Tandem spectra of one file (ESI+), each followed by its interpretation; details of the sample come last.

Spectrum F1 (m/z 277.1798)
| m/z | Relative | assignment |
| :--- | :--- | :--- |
| 85.1013 | 144 | C6H13+ |
| 89.0598 | 632 |  |
| 107.0703 | 37 |  |
| 119.0493 | 20 |  |
| 133.0859 | 117 |  |
| 147.0440 | 782 | C9H7O2+ |
| 151.0965 | 181 |  |
| 165.0547 | 1000 | C9H9O3+ |
| 203.1066 | 211 | C13H15O2+ |
| 221.1173 | 454 | C13H17O3+ |
| 259.1695 | 58 | C17H23O2+ |
| 277.1813 | 32 | C17H25O3+ (precursor) |
-> Tentatively 3,5-Di-tert-butyl-4-hydroxycinnamic acid, (E)-, CC(C)(C)c1cc(C=CC(=O)O)cc(C(C)(C)C)c1O or a related isomer (C17H24O3, [M+H]+). Estimated probability 0.50. RT 10.0 min.
Possible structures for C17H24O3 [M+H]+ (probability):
  3,5-Di-tert-butyl-4-hydroxycinnamic acid, (E)-, CC(C)(C)c1cc(C=CC(=O)O)cc(C(C)(C)C)c1O, p=0.17
  other, p=0.83

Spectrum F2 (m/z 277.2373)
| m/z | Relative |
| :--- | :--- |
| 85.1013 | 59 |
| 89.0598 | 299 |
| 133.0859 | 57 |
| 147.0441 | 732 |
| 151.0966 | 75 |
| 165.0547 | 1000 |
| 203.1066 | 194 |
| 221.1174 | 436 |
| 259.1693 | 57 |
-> Composition C15H33O4+; not identified further. Much of the strong signal is not assigned to this ion. RT 10.1 min.

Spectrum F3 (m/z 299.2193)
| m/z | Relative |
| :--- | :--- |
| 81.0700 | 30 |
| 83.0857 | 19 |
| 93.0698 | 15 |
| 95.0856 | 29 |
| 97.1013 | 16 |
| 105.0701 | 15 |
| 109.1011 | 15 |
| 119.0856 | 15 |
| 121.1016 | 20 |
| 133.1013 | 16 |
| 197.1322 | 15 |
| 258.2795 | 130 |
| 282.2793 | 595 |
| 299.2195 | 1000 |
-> Composition C15H32NaO4+; not identified further. This ion alone may not settle the call. RT 10.1 min.

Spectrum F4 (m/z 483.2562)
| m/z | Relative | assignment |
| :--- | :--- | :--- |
| 81.0701 | 82 | C6H9+ |
| 83.0857 | 49 | C6H11+ |
| 95.0856 | 81 | C7H11+ |
| 97.1011 | 39 | C7H13+ |
| 109.1014 | 54 | C8H13+ |
| 121.1012 | 57 | C9H13+ |
| 155.0106 | 70 |  |
| 211.2060 | 50 | C14H27O+ |
| 212.2091 | 74 |  |
| 285.2423 | 102 | C17H33O3+ |
| 286.2461 | 258 |  |
| 304.2561 | 39 |  |
| 311.2584 | 531 | C19H35O3+ |
| 483.2573 | 1000 | C23H40NaO9+ (precursor) |
-> Tentative composition C23H40NaO9+. Estimated probability 0.75. RT 10.1 min.

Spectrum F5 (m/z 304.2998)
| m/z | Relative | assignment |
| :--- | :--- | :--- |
| 91.0543 | 470 | C7H7+ |
| 212.2374 | 268 | C14H30N+ |
| 304.3000 | 1000 | C21H38N+ (precursor) |
-> [M]+ of C21H38N: Benzododecinium, CCCCCCCCCCCC[N+](C)(C)Cc1ccccc1, or an isomer much like it. Class: Benzene and substituted derivatives. Estimated probability 0.97. RT 10.1 min.
Possible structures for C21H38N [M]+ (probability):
  Benzododecinium, CCCCCCCCCCCC[N+](C)(C)Cc1ccccc1, p=0.97
  other, p=0.03

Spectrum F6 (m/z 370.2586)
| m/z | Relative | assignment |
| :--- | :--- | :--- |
| 111.0445 | 23 |  |
| 153.0547 | 41 | C8H9O3+ |
| 181.0491 | 32 |  |
| 191.1065 | 27 |  |
| 209.1174 | 674 | C12H17O3+ |
| 237.1123 | 1000 |  |
| 251.1272 | 31 |  |
| 269.1386 | 388 | C14H21O5+ |
| 293.1751 | 229 | C17H25O4+ |
| 325.2013 | 410 | C18H29O5+ |
-> Tentative composition C20H36NO5+. Estimated probability 0.58. RT 10.1 min.

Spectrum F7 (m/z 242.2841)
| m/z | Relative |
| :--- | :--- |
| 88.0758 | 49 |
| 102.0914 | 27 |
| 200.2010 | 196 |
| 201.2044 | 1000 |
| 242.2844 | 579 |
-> Composition C16H36N+; not identified further. Much of the strong signal is not assigned to this ion. RT 10.1 min.

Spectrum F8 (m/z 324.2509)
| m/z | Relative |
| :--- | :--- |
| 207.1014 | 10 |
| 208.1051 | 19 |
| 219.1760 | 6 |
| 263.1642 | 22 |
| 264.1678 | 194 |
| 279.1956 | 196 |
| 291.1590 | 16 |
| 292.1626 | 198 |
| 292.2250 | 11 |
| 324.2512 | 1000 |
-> Tentative composition C17H35NNaO3+. This ion alone may not settle the call. RT 10.2 min.

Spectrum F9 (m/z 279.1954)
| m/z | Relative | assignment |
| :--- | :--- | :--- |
| 95.0855 | 13 | C7H11+ |
| 121.1011 | 13 | C9H13+ |
| 149.0235 | 30 |  |
| 149.0962 | 32 | C10H13O+ |
| 163.1118 | 20 | C11H15O+ |
| 167.0705 | 14 | C9H11O3+ |
| 191.1068 | 39 | C12H15O2+ |
| 205.1585 | 19 | C14H21O+ |
| 219.0571 | 108 |  |
| 219.1744 | 65 | C15H23O+ |
| 223.1330 | 47 | C13H19O3+ |
| 247.1691 | 18 | C16H23O2+ |
| 264.1721 | 35 | C16H24O3+• |
| 279.1957 | 1000 | C17H27O3+ (precursor) |
-> Likely formula C17H26O3 ([M+H]+, ion C17H27O3+). Estimated probability 0.90. RT 10.2 min.

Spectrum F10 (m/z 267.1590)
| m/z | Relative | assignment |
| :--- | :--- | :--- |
| 81.0700 | 121 | C6H9+ |
| 95.0855 | 156 | C7H11+ |
| 98.9842 | 1000 |  |
| 109.0649 | 130 | C7H9O+ |
| 123.0804 | 299 | C8H11O+ |
| 123.1168 | 214 | C9H15+ |
| 141.0910 | 140 | C8H13O2+ |
| 151.1484 | 144 | C11H19+ |
| 155.1068 | 136 | C9H15O2+ |
| 169.0862 | 147 | C9H13O3+ |
| 179.1431 | 729 | C12H19O+ |
| 207.1379 | 154 | C13H19O2+ |
| 239.1642 | 144 | C14H23O3+ |
| 267.1594 | 308 | C15H23O4+ (precursor) |
-> Composition C15H23O4+; not identified further. Estimated probability 0.98. RT 10.2 min.

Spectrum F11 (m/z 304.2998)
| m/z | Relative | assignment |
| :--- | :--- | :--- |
| 91.0543 | 436 | C7H7+ |
| 212.2374 | 254 | C14H30N+ |
| 304.3000 | 1000 | C21H38N+ (precursor) |
-> [M]+ of C21H38N: Benzododecinium, CCCCCCCCCCCC[N+](C)(C)Cc1ccccc1, or an isomer much like it. Estimated probability 0.97. RT 10.2 min.
Possible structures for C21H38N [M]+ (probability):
  Benzododecinium, CCCCCCCCCCCC[N+](C)(C)Cc1ccccc1, p=0.97
  other, p=0.03

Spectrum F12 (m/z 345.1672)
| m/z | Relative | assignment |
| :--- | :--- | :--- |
| 154.0739 | 23 |  |
| 233.0362 | 25 |  |
| 234.0396 | 39 |  |
| 252.0502 | 22 |  |
| 289.1047 | 1000 | C14H18NaO5+ |
| 328.0815 | 728 |  |
| 345.1674 | 219 | C18H26NaO5+ (precursor) |
-> Tentative composition C18H26NaO5+. This ion alone may not settle the call. Estimated probability 0.88. RT 10.3 min.

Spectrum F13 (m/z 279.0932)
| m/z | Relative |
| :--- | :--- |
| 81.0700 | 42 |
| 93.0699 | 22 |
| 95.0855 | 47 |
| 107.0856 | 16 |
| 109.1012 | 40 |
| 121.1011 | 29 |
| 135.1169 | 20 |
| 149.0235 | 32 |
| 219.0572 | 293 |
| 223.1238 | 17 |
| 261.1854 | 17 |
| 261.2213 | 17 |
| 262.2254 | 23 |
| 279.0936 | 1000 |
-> Composition C18H16OP+; not identified further. RT 10.3 min.

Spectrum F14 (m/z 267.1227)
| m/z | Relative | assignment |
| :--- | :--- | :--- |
| 93.0700 | 41 | C7H9+ |
| 98.9842 | 821 |  |
| 115.0391 | 87 | C5H7O3+ |
| 125.0236 | 45 | C6H5O3+ |
| 137.0599 | 36 |  |
| 153.0911 | 36 |  |
| 155.0470 | 66 |  |
| 155.0703 | 65 | C8H11O3+ |
| 179.1067 | 115 | C11H15O2+ |
| 189.0911 | 74 | C12H13O2+ |
| 193.1224 | 42 | C12H17O2+ |
| 207.1017 | 1000 | C12H15O3+ |
| 211.1326 | 142 | C12H19O3+ |
| 235.0967 | 641 | C13H15O4+ |
-> Likely formula C14H18O5 ([M+H]+, ion C14H19O5+). Estimated probability 0.88. RT 10.3 min.

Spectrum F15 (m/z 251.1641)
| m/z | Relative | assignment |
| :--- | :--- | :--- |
| 121.1015 | 90 | C9H13+ |
| 149.0961 | 103 | C10H13O+ |
| 153.0911 | 529 | C9H13O2+ |
| 163.1483 | 150 | C12H19+ |
| 173.1327 | 110 | C13H17+ |
| 177.0911 | 356 | C11H13O2+ |
| 191.1430 | 395 | C13H19O+ |
| 193.1225 | 173 | C12H17O2+ |
| 205.1588 | 329 | C14H21O+ |
| 209.1537 | 625 | C13H21O2+ |
| 210.1570 | 768 |  |
| 219.1015 | 210 |  |
| 233.1538 | 284 | C15H21O2+ |
| 251.1644 | 1000 | C15H23O3+ (precursor) |
-> Likely formula C15H22O3 ([M+H]+, ion C15H23O3+). Estimated probability 0.96. RT 10.3 min.

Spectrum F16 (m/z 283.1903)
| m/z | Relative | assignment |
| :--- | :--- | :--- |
| 75.0443 | 475 | C3H7O2+ |
| 81.0701 | 161 | C6H9+ |
| 93.0698 | 92 | C7H9+ |
| 95.0856 | 198 | C7H11+ |
| 97.0649 | 93 | C6H9O+ |
| 107.0856 | 97 | C8H11+ |
| 109.1013 | 108 | C8H13+ |
| 121.1012 | 225 | C9H13+ |
| 135.1167 | 125 | C10H15+ |
| 147.1170 | 128 | C11H15+ |
| 242.2843 | 92 |  |
| 247.2062 | 93 |  |
| 265.2163 | 490 |  |
| 283.1912 | 1000 | C16H27O4+ (precursor) |
-> Tentative composition C16H27O4+. Estimated probability 0.84. RT 10.3 min.

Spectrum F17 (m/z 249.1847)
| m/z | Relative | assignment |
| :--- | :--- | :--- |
| 137.0597 | 130 | C8H9O2+ |
| 193.1223 | 773 | C12H17O2+ (piece *c1cc(C(C)=O)cc(C(C)(C)C)c1O) |
| 249.1850 | 1000 | C16H25O2+ (precursor) |
-> [M+H]+ of C16H24O2, probably 3',5'-Bis(tert-butyl)-4'-hydroxyacetophenone, CC(=O)c1cc(C(C)(C)C)c(O)c(C(C)(C)C)c1. Estimated probability 0.86. RT 10.3 min.
Possible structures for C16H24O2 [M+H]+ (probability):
  3',5'-Bis(tert-butyl)-4'-hydroxyacetophenone, CC(=O)c1cc(C(C)(C)C)c(O)c(C(C)(C)C)c1, p=0.86
  1-(3,5-dibutyl-4-hydroxyphenyl)ethanone, CCCCc1cc(C(C)=O)cc(CCCC)c1O, p=0.04
  other, p=0.10

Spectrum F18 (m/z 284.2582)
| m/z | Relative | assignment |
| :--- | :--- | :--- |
| 75.0443 | 265 | C3H7O2+ |
| 81.0701 | 773 | C6H9+ |
| 83.0858 | 434 | C6H11+ |
| 95.0856 | 833 | C7H11+ |
| 97.1012 | 378 | C7H13+ |
| 109.1013 | 424 | C8H13+ |
| 123.1168 | 361 | C9H15+ |
| 141.1273 | 739 | C9H17O+ |
| 231.2115 | 467 | C17H27+ |
| 243.1358 | 812 |  |
| 248.2089 | 224 |  |
| 249.2215 | 410 | C17H29O+ |
| 266.2196 | 1000 |  |
| 284.2595 | 243 | C17H34NO2+ (precursor) |
-> Composition C17H34NO2+; not identified further. Estimated probability 1.00. RT 10.3 min.

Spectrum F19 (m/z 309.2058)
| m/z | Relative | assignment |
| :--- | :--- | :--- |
| 85.0285 | 903 | C4H5O2+ |
| 87.0441 | 148 | C4H7O2+ |
| 89.0597 | 143 |  |
| 115.0390 | 974 | C5H7O3+ |
| 133.1011 | 90 | C10H13+ |
| 151.0965 | 107 | C6H15O4+ |
| 161.0961 | 122 | C11H13O+ |
| 165.0547 | 111 | C9H9O3+ |
| 175.1118 | 352 | C12H15O+ |
| 193.1224 | 199 | C12H17O2+ |
| 203.1068 | 136 |  |
| 221.1173 | 1000 | C13H17O3+ |
| 253.1435 | 225 | C14H21O4+ |
| 309.2086 | 94 | C18H29O4+ (precursor) |
-> Likely formula C18H28O4 ([M+H]+, ion C18H29O4+). Estimated probability 0.83. RT 10.3 min.

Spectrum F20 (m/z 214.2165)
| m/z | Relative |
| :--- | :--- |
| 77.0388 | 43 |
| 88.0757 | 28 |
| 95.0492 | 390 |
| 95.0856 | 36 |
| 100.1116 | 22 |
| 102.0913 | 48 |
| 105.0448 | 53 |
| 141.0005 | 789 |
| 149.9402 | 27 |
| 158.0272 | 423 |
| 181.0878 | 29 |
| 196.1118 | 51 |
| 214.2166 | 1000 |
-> Composition C13H28NO+; not identified further. RT 10.3 min.

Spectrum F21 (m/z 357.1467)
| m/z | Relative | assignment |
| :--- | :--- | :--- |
| 81.0700 | 35 | C6H9+ |
| 83.0857 | 35 | C6H11+ |
| 88.0760 | 44 |  |
| 95.0856 | 75 | C7H11+ |
| 109.1011 | 51 | C8H13+ |
| 121.1011 | 50 | C9H13+ |
| 135.1167 | 26 | C10H15+ |
| 233.0267 | 29 |  |
| 293.0474 | 54 |  |
| 296.2953 | 38 |  |
| 321.2584 | 45 |  |
| 339.2905 | 28 |  |
| 339.3455 | 59 |  |
| 357.1470 | 1000 | C19H26KO4+ (precursor) |
-> Tentative composition C19H26KO4+. This ion alone may not settle the call. Estimated probability 0.72. RT 10.4 min.

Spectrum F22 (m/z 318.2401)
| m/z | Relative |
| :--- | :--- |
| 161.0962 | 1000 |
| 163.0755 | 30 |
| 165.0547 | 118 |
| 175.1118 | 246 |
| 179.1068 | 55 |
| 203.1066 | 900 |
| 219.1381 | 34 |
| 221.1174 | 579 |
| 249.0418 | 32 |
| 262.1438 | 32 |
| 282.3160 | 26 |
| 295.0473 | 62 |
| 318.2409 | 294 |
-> Tentative composition C18H33NNaO2+. This ion alone may not settle the call. Much of the strong signal is not assigned to this ion. RT 10.4 min.

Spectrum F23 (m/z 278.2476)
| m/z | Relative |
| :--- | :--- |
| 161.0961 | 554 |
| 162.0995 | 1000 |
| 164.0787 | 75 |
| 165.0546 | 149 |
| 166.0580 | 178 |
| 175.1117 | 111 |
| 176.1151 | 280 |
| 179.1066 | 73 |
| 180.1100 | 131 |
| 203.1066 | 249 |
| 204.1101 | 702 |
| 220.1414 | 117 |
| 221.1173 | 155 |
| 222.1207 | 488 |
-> Tentative composition C18H32NO+. This ion alone may not settle the call. Much of the strong signal is not assigned to this ion. RT 10.4 min.

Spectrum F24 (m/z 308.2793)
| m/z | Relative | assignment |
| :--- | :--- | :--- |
| 83.0857 | 28 |  |
| 85.1013 | 241 | C6H13+ |
| 89.0598 | 1000 |  |
| 107.0703 | 67 | C4H11O3+ |
| 133.0859 | 264 |  |
| 151.0965 | 634 | C6H15O4+ |
| 229.2162 | 26 |  |
| 291.2529 | 224 | C16H35O4+ |
-> Tentatively 2-[2-(2-decoxyethoxy)ethoxy]ethanol, CCCCCCCCCCOCCOCCOCCO or a related isomer (C16H34O4, [M+NH4]+). Class: Organooxygen compounds. Estimated probability 0.56. RT 10.4 min.
Possible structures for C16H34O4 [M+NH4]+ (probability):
  2-[2-(2-decoxyethoxy)ethoxy]ethanol, CCCCCCCCCCOCCOCCOCCO, p=0.56
  2-[2-[2-(8-methylnonoxy)ethoxy]ethoxy]ethanol, CC(C)CCCCCCCOCCOCCOCCO, p=0.11
  other, p=0.33

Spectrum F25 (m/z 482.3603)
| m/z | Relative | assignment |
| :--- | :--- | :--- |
| 86.0965 | 103 | C5H12N+ |
| 104.1070 | 1000 | C5H14NO+ |
| 124.9998 | 59 | C2H6O4P+ |
| 184.0734 | 128 | C5H15NO4P+ |
| 482.3604 | 184 | C24H53NO6P+ (precursor) |
-> Likely the lipid LPC O-16:0 (C24H52NO6P, [M+H]+). Estimated probability 0.84. RT 10.4 min.

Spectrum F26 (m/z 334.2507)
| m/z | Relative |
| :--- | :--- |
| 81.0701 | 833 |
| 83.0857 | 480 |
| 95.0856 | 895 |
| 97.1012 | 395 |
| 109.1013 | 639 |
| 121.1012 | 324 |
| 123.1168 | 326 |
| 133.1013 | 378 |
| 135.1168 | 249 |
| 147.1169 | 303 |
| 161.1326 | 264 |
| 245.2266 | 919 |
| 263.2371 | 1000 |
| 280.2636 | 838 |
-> Fragments with one fitting formula: 161.1326 C12H17+, 147.1169 C11H15+, 135.1168 C10H15+, 133.1013 C10H13+, 123.1168 C9H15+, 121.1012 C9H13+, 109.1013 C8H13+, 97.1012 C7H13+, 95.0856 C7H11+, 83.0857 C6H11+, 81.0701 C6H9+. Ranked ion formulas (unconfirmed): C17H37NO3P+ (score 0.16, explains 93%). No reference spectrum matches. RT 10.4 min.

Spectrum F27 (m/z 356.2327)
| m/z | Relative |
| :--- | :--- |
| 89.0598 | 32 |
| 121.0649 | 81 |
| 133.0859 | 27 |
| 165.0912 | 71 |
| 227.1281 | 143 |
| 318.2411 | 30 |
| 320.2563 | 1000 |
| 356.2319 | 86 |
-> Losses from the precursor: HCl to 320.2563. Fragments with one fitting formula: 165.0912 C10H13O2+, 121.0649 C8H9O+. No confident formula. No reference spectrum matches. RT 10.5 min.

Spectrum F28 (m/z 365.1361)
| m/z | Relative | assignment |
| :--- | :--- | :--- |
| 140.0376 | 13 |  |
| 143.1068 | 234 | C8H15O2+ |
| 144.1101 | 187 |  |
| 243.0996 | 49 | C13H16NaO3+ |
| 365.1362 | 1000 | C20H22NaO5+ (precursor) |
-> Likely formula C20H22O5 ([M+Na]+, ion C20H22NaO5+). This scan alone may not settle the call. Estimated probability 0.84. RT 10.5 min.

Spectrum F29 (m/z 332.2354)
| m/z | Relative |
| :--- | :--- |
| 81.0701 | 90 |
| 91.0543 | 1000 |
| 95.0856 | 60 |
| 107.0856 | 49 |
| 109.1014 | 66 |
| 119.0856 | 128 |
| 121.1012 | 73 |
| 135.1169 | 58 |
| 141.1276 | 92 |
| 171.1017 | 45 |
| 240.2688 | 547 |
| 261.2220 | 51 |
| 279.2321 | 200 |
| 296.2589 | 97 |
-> Fragments with one fitting formula: 141.1276 C9H17O+, 135.1169 C10H15+, 121.1012 C9H13+, 119.0856 C9H11+, 109.1014 C8H13+, 95.0856 C7H11+, 91.0543 C7H7+, 81.0701 C6H9+. No confident formula. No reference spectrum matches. RT 10.5 min.

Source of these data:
Source given for the study: environmental samples
Acquired on: Q Exactive
Sample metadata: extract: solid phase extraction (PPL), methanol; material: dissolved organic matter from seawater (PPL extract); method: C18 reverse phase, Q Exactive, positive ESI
Data set: Lab ETNP 2017 and 2018
Keywords: DOM, marine metabolomes
Repository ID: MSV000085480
